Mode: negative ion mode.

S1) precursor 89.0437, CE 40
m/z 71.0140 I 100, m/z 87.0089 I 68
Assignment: Likely formula C3H7NO2 ([M-H]-, ion C3H6NO2-). What was isolated is the M+1 isotope of that ion. Confidence 0.79. The spectrum may be mixed. Elutes at 42 s.

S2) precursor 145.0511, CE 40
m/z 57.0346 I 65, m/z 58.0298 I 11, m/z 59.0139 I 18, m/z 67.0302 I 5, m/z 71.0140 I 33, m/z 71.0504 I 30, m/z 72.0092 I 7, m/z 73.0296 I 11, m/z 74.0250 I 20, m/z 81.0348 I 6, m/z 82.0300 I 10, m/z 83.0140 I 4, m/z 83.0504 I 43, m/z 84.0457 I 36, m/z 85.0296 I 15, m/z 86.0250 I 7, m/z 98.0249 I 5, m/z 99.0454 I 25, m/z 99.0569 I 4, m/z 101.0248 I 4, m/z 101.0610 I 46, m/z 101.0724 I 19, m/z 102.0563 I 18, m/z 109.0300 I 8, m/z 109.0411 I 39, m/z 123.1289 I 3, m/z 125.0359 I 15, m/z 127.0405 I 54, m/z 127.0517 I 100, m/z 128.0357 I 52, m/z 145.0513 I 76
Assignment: Losses from the precursor: H2O to 127.0405, CO2 to 101.0610. The ion is C6H9O4-. Confidence 1.00. The spectrum may be mixed. Elutes at 42 s.

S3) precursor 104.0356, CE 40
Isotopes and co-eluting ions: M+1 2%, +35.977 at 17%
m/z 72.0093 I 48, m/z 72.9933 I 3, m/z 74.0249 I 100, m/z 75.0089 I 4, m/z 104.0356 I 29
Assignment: Losses from the precursor: CH2O to 74.0249, CH4O to 72.0093. [M-H]- of C3H7NO3, probably SERINE, NC(CO)C(=O)O. Likely class: Carboxylic acids and derivatives. Confidence 0.80. Elutes at 39 s.
Ranked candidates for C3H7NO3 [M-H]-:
  SERINE, NC(CO)C(=O)O: 0.80
  2,3-dihydroxypropanamide, NC(=O)C(O)CO: 0.05
  something else: 0.15

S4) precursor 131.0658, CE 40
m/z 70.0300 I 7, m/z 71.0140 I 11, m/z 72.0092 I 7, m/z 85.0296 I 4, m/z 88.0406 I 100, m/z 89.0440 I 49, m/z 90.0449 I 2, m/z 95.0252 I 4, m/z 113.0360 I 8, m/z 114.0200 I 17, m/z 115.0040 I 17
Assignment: Likely formula C4H9N3O2 ([M-H]-, ion C4H8N3O2-). Likely class: Carboxylic acids and derivatives. What was isolated is the M+1 isotope of that ion. Confidence 0.83. The spectrum may be mixed. Elutes at 43 s.

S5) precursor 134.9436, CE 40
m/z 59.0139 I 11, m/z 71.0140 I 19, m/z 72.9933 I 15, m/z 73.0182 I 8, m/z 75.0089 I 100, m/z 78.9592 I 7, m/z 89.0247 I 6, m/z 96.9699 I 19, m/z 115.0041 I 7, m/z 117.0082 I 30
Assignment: Not annotated. Elutes at 38 s.

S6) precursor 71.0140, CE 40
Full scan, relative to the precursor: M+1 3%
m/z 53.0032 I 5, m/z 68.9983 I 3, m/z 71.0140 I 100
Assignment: Losses from the precursor: H2O to 53.0032. Likely formula C3H4O2 ([M-H]-, ion C3H3O2-). Confidence 0.99. Elutes at 42 s.
Ranked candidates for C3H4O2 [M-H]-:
  Acrylic acid, C=CC(=O)O: 0.25
  Malondialdehyde, O=CCC=O: 0.11
  2-Hydroxyprop-2-enal, C=C(O)C=O: 0.09
  cycloprop-2-ene-1,2-diol, OC1=CC1O: 0.07
  3-methylideneoxiran-2-ol, C=C1OC1O: 0.05
  something else: 0.43

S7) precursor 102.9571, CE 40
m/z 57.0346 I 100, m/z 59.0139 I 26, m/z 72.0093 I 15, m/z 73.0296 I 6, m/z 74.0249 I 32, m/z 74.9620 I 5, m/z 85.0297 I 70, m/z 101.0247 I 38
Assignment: Not annotated. Elutes at 41 s.

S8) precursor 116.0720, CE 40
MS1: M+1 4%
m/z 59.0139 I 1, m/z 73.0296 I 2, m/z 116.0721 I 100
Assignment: Likely formula C5H11NO2 ([M-H]-, ion C5H10NO2-). Confidence 0.98. Elutes at 44 s.

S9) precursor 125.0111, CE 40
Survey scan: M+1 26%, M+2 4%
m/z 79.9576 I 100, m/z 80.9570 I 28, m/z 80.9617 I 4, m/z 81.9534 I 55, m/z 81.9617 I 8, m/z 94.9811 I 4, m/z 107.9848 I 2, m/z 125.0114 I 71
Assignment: [M-H]- of C2H7NO3S, probably Taurine, NCCS(=O)(=O)O. What was isolated is the M+1 isotope of that ion. Confidence 0.84. Elutes at 38 s.

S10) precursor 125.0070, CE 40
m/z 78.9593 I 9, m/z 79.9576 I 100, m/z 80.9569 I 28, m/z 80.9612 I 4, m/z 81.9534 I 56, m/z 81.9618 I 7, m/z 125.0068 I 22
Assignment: Likely inorganic or metal-containing ion. Confidence 0.80. The spectrum may be mixed. Elutes at 40 s.

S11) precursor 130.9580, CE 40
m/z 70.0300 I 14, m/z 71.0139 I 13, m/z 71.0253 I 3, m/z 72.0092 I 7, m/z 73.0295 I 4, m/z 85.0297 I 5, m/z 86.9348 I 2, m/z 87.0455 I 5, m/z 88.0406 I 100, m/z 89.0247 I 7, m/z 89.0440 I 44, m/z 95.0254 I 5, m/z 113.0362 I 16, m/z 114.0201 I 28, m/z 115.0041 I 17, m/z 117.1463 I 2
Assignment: Unknown. The spectrum may be mixed. Elutes at 44 s.

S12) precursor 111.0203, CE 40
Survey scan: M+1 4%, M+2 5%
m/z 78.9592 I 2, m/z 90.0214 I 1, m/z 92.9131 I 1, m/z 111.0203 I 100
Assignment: Tentative composition C4H3N2O2-. Elutes at 43 s.

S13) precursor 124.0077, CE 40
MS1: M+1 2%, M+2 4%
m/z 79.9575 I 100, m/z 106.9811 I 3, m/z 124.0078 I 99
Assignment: [M-H]- of C2H7NO3S; best candidate, uncertain: Taurine, NCCS(=O)(=O)O. Likely class: Organic sulfonic acids and derivatives. Confidence 0.62. Elutes at 42 s.
Ranked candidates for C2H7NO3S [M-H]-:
  Taurine, NCCS(=O)(=O)O: 0.62
  something else: 0.38

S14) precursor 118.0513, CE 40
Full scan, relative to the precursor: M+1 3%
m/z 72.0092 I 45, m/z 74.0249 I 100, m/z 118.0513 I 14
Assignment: Losses from the precursor: C2H6O to 72.0092. [M-H]- of C4H9NO3, probably threonine, CC(O)C(N)C(=O)O. Confidence 0.73. Elutes at 41 s.
Ranked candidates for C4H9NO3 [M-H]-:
  threonine, CC(O)C(N)C(=O)O: 0.73
  2,3-dihydroxybutanamide, CC(O)C(O)C(N)=O: 0.16
  something else: 0.11

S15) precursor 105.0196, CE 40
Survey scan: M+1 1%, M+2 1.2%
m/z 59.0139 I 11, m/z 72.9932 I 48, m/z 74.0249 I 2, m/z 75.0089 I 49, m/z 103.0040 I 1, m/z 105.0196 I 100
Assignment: Losses from the precursor: CH2O to 75.0089, CH4O to 72.9932, CH2O2 to 59.0139. Tentative composition C3H5O4-. The call may need more than this one scan. Confidence 0.66. Elutes at 38 s.

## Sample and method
Organism or sample type: Homo sapiens
Mass spectrometer: Thermo Q Exactive HF-X Orbitrap
Sample metadata: material: monocytes (cultured cells); method: reversed phase C18, negative mode; treatment: untreated control; sample source: Cultured cells
Project: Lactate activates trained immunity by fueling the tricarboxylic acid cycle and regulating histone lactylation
